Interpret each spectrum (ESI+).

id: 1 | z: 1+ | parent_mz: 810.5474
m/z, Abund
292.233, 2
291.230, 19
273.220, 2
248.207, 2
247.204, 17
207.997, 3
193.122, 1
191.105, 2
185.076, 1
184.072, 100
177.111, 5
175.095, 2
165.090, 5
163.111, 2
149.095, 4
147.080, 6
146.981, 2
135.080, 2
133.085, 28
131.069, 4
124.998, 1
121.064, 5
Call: A weak lead: PC 40:9, C48H78NO8P, [M+H-H2O]+. Observed at 895 s.
Peak assignments: 121.064 C8H9O+; 147.080 C10H11O+; 165.090 C10H13O2+; 184.072 C5H15NO4P+; 247.204 C17H27O+; 291.230 C19H31O2+

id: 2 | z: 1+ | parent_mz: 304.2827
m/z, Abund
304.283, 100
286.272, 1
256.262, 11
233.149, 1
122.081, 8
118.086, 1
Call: Tentatively N,N-bis(2-hydroxyethyl)tridecan-1-amine oxide, CCCCCCCCCCCCC[N+]([O-])(CCO)CCO or a related isomer (C17H37NO3, [M+H]+). Class: Organonitrogen compounds. Observed at 898 s.
Structure candidates for C17H37NO3 [M+H]+, most likely first: N,N-bis(2-hydroxyethyl)tridecan-1-amine oxide, CCCCCCCCCCCCC[N+]([O-])(CCO)CCO, p=0.39; none of these, p=0.61
Peak assignments: 118.086 C5H12NO2+; 122.081 C4H12NO3+; 256.262 C16H34NO+; 286.272 C17H36NO2+; 304.283 precursor

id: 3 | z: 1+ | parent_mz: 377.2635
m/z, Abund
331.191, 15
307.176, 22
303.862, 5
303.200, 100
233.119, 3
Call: Tentative composition C21H38NaO4+. A better scan would help confirm this. Some main peaks are unassigned, so the spectrum may be mixed. Observed at 899 s.

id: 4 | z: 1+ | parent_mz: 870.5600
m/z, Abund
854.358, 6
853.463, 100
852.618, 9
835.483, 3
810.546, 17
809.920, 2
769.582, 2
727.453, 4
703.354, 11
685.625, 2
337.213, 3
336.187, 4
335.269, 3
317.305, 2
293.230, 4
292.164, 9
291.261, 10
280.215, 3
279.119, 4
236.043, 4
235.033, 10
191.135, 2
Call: Tentative composition C43H82NO16+. What was isolated is the M+2 isotope of that ion. Observed at 902 s.

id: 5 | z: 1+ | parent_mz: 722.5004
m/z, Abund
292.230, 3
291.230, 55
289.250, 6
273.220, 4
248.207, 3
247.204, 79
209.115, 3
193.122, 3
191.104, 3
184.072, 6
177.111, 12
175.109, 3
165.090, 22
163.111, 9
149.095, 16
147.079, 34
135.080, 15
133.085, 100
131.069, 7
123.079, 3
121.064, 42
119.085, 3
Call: Tentative composition C37H72NO12+. A better scan would help confirm this. Observed at 910 s.
Structure candidates for C37H68O12 [M+NH4]+, most likely first: CCCCCCCCCc1ccc(OCCOCCOCCOCCOCCOCCOCCOCCOCCOCCOCCO)cc1, p=0.25; CCCCCCC(C)(C)c1ccc(OCCOCCOCCOCCOCCOCCOCCOCCOCCOCCOCCO)cc1, p=0.03; CCC(C)CCC(CC)c1ccc(OCCOCCOCCOCCOCCOCCOCCOCCOCCOCCOCCO)cc1, p=0.03; none of these, p=0.69
Peak assignments: 121.064 C8H9O+; 131.069 C6H11O3+; 133.085 C6H13O3+; 135.080 C9H11O+; 147.079 C10H11O+; 149.095 C10H13O+; 163.111 C11H15O+; 165.090 C10H13O2+; 177.111 C8H17O4+; 247.204 C17H27O+; 273.220 C19H29O+; 289.250 C20H33O+; 291.230 C19H31O2+

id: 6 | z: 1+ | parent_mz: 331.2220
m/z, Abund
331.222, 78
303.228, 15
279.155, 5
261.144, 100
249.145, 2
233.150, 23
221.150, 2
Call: Losses from the precursor: CO to 303.228. Ranked ion formulas (unconfirmed): C16H31N2O5+ (score 0.61, explains 91%); C19H32NaO3+ (score 0.13, explains 91%). The first would be C16H30N2O5 as [M+H]+. Under C16H31N2O5+: fragment formulas: 303.228 C15H31N2O4+, 261.144 C11H21N2O5+, 233.150 C10H21N2O4+. Observed at 913 s.

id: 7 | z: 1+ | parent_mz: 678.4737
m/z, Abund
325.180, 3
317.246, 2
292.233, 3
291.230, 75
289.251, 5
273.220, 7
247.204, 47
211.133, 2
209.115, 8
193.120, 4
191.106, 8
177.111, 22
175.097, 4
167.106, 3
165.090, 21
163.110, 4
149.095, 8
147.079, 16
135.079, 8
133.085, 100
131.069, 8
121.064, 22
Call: Tentatively CCCCCCCCCc1ccc(OCCOCCOCCOCCOCCOCCOCCOCCOCCOCCO)cc1 or a related isomer (C35H64O11, [M+NH4]+). A better scan would help confirm this. Observed at 919 s.
Structure candidates for C35H64O11 [M+NH4]+, most likely first: CCCCCCCCCc1ccc(OCCOCCOCCOCCOCCOCCOCCOCCOCCOCCO)cc1, p=0.27; CC(C)CC(C)CC(C)c1ccc(OCCOCCOCCOCCOCCOCCOCCOCCOCCOCCO)cc1, p=0.05; CCC(C)CCC(CC)c1ccc(OCCOCCOCCOCCOCCOCCOCCOCCOCCOCCO)cc1, p=0.05; CCCCCCC(C)(C)c1ccc(OCCOCCOCCOCCOCCOCCOCCOCCOCCOCCO)cc1, p=0.03; none of these, p=0.60
Peak assignments: 121.064 C8H9O+; 131.069 C6H11O3+; 133.085 C6H13O3+; 135.079 C9H11O+; 147.079 C10H11O+; 149.095 C10H13O+; 163.110 C11H15O+; 165.090 C10H13O2+; 177.111 C8H17O4+; 191.106 C12H15O2+; 193.120 C12H17O2+; 209.115 C12H17O3+; 247.204 C17H27O+; 273.220 C19H29O+; 289.251 C20H33O+; 291.230 C19H31O2+

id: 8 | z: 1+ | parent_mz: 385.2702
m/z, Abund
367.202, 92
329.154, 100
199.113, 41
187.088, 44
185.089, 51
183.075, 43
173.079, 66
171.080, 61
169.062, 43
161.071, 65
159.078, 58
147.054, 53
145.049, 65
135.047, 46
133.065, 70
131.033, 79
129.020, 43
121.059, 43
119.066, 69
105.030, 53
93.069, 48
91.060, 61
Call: Tentative composition C25H37O3+. A better scan would help confirm this. Some main peaks are unassigned, so the spectrum may be mixed. Observed at 921 s.

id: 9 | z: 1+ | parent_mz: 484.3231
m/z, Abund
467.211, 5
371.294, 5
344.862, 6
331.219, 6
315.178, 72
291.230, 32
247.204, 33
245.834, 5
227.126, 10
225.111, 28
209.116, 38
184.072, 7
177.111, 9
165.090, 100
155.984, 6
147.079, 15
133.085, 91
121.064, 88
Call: Ranked ion formulas (unconfirmed): C26H46NO7+ (score 0.40, explains 86%); C24H47NNaO7+ (score 0.18, explains 86%). Observed at 924 s.

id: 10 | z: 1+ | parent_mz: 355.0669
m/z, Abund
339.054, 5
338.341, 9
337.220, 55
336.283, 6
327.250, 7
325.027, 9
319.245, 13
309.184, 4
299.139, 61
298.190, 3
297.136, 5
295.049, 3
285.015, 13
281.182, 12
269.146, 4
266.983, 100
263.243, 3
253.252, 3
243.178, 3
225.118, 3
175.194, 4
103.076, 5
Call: Likely siloxane background ion. A better scan would help confirm this. Observed at 926 s.

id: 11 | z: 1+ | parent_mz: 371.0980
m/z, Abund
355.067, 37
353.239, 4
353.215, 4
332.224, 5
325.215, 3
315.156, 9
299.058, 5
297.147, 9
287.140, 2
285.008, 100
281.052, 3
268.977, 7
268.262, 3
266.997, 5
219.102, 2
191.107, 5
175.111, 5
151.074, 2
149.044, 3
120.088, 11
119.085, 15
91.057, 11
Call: Likely siloxane background ion. A better scan would help confirm this. Observed at 926 s.

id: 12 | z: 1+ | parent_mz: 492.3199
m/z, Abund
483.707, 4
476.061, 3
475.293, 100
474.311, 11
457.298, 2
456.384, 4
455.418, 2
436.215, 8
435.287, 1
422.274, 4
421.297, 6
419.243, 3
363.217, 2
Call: Losses from the precursor: NH3 to 475.293, H2O to 474.311. Ranked ion formulas (unconfirmed): C30H42N3O3+ (score 0.63, explains 66%). The first would be C30H41N3O3 as [M+H]+. Under C30H42N3O3+: fragments: 475.293 C30H39N2O3+, 474.311 C30H40N3O2+, 422.274 C26H36N3O2+. Observed at 927 s.

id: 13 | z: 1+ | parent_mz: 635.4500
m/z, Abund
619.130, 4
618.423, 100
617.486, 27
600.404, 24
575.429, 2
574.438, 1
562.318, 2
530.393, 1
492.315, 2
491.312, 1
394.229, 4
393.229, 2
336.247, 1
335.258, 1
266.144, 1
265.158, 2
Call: Tentative composition C33H64NO10+. What was isolated is the M+1 isotope of that ion. Observed at 928 s.

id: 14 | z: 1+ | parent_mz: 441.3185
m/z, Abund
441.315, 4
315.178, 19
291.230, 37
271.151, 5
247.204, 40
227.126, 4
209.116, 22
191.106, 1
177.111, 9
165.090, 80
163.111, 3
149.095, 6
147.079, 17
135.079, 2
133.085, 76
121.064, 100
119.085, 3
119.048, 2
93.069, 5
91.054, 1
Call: C25H45O6+; most likely C25H44O6 as [M+H]+. No structure assigned. Class: Benzene and substituted derivatives. A better scan would help confirm this. Observed at 929 s.
Structure candidates for C25H44O6 [M+H]+, most likely first: CCCCCCC(C)(C)c1ccc(OCCOCCOCCOCCOCCO)cc1, p=0.21; CCCCCCCCCc1ccc(OCCOCCOCCOCCOCCO)cc1, p=0.20; none of these, p=0.59
Peak assignments: 93.069 C7H9+; 121.064 C8H9O+; 147.079 C10H11O+; 149.095 C10H13O+; 165.090 C10H13O2+; 209.116 C12H17O3+; 227.126 C12H19O4+; 247.204 C17H27O+; 271.151 C14H23O5+; 291.230 C19H31O2+; 315.178 C16H27O6+; 441.315 precursor

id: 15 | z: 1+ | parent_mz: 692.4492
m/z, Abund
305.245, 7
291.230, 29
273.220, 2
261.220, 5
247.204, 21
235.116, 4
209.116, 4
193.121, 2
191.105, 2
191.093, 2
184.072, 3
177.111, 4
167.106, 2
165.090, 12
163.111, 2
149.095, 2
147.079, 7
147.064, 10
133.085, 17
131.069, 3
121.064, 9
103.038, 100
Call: Ranked ion formulas (unconfirmed): C35H67NO10P+ (score 0.16, explains 100%). Observed at 930 s.

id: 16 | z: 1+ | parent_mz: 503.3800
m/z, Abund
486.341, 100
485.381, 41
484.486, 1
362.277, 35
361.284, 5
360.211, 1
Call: Tentative composition C30H51N2O4+. A better scan would help confirm this. Observed at 932 s.

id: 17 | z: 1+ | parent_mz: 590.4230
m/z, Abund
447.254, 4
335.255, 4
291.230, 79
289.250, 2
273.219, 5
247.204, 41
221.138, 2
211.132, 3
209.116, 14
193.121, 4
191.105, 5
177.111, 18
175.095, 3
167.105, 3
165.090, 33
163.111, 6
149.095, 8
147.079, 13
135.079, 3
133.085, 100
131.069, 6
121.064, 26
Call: Tentatively CCCCCCCCCc1ccc(OCCOCCOCCOCCOCCOCCOCCOCCO)cc1 or a related isomer (C31H56O9, [M+NH4]+). A better scan would help confirm this. Observed at 933 s.
Structure candidates for C31H56O9 [M+NH4]+, most likely first: CCCCCCCCCc1ccc(OCCOCCOCCOCCOCCOCCOCCOCCO)cc1, p=0.29; CCCCCCC(C)(C)c1ccc(OCCOCCOCCOCCOCCOCCOCCOCCO)cc1, p=0.05; CCC(C)CCC(CC)c1ccc(OCCOCCOCCOCCOCCOCCOCCOCCO)cc1, p=0.04; CCCCC(CCCC)c1ccc(OCCOCCOCCOCCOCCOCCOCCOCCO)cc1, p=0.03; CCCCCC(C)(CC)c1ccc(OCCOCCOCCOCCOCCOCCOCCOCCO)cc1, p=0.03; none of these, p=0.56
Peak assignments: 121.064 C8H9O+; 131.069 C6H11O3+; 147.079 C10H11O+; 149.095 C10H13O+; 163.111 C11H15O+; 165.090 C10H13O2+; 191.105 C12H15O2+; 209.116 C12H17O3+; 247.204 C17H27O+; 273.219 C19H29O+; 291.230 C19H31O2+

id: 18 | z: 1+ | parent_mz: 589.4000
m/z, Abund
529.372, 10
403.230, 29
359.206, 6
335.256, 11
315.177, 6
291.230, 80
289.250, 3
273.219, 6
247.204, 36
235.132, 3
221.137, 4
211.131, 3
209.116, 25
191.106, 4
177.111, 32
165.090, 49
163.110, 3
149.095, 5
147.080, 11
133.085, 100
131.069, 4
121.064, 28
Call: C30H57N2O9+; most likely C30H53NO9 as [M+NH4]+. No structure assigned. Observed at 933 s.
Structure candidates for C30H53NO9 [M+NH4]+, most likely first: CCCCCCCCCc1ccc(OCCOCCOCCOCCOCCOCCOCCOC(N)=O)cc1 (in silico), p=0.11; none of these, p=0.89
Peak assignments: 121.064 C8H9O+; 133.085 C6H13O3+; 147.080 C10H11O+; 149.095 C10H13O+; 165.090 C10H13O2+; 177.111 C8H17O4+; 191.106 C12H15O2+; 209.116 C12H17O3+; 221.137 C10H21O5+; 247.204 C17H27O+; 291.230 C19H31O2+; 359.206 C18H31O7+; 403.230 C20H35O8+; 529.372 C29H53O8+

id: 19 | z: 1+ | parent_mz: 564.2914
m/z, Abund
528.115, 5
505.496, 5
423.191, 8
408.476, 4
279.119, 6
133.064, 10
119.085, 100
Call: Tentative composition C33H42NO7+. Observed at 936 s.
Peak assignments: 119.085 C9H11+; 133.064 C9H9O+; 279.119 C15H19O5+

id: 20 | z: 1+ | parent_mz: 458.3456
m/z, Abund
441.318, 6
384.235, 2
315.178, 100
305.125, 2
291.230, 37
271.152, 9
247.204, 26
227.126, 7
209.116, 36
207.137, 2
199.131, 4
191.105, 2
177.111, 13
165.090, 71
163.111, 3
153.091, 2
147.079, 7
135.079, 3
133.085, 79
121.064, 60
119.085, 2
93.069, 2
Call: Tentatively CCCCCCC(C)(C)c1ccc(OCCOCCOCCOCCOCCO)cc1 or a related isomer (C25H44O6, [M+NH4]+). Class: Benzene and substituted derivatives. A better scan would help confirm this. Observed at 940 s.
Structure candidates for C25H44O6 [M+NH4]+, most likely first: CCCCCCC(C)(C)c1ccc(OCCOCCOCCOCCOCCO)cc1, p=0.39; CCCCCCCCCc1ccc(OCCOCCOCCOCCOCCO)cc1, p=0.10; CCCCCC(C)(CC)c1ccc(OCCOCCOCCOCCOCCO)cc1, p=0.04; CCC(C)CCC(CC)c1ccc(OCCOCCOCCOCCOCCO)cc1, p=0.04; none of these, p=0.43
Peak assignments: 121.064 C8H9O+; 147.079 C10H11O+; 165.090 C10H13O2+; 209.116 C12H17O3+; 227.126 C12H19O4+; 247.204 C17H27O+; 271.152 C14H23O5+; 315.178 C16H27O6+; 441.318 C25H45O6+

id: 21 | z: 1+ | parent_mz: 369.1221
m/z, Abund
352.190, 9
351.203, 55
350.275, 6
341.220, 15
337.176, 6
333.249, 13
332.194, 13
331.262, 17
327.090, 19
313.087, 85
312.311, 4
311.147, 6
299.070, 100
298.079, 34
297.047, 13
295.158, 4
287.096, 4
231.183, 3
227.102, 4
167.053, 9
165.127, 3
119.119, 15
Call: The ion is C21H22O4P+. A better scan would help confirm this. Observed at 942 s.

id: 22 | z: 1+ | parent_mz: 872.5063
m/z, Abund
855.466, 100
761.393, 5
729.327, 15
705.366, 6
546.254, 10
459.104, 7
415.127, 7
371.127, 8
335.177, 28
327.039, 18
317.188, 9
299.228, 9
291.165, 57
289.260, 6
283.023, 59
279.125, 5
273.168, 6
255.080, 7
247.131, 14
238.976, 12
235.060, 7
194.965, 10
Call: Tentative composition C48H74NO13+. A better scan would help confirm this. Observed at 943 s.
Peak assignments: 235.060 C12H11O5+; 247.131 C15H19O3+; 255.080 C19H11O+; 273.168 C14H25O5+; 317.188 C23H25O+; 335.177 C26H23+; 371.127 C24H19O4+; 415.127 C29H19O3+; 546.254 C25H40NO12+

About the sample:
Organism or sample type: Homo sapiens
MS platform: LTQ Orbitrap Velos
Preparation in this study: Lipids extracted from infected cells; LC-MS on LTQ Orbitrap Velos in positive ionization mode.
Strain: 2B4
Treatment: icSARS-CoV delta ORF6 mutant infection
Dose: MOI 5
Method: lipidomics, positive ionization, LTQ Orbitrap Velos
Material: cells
Time: 72 h post-infection
Dataset: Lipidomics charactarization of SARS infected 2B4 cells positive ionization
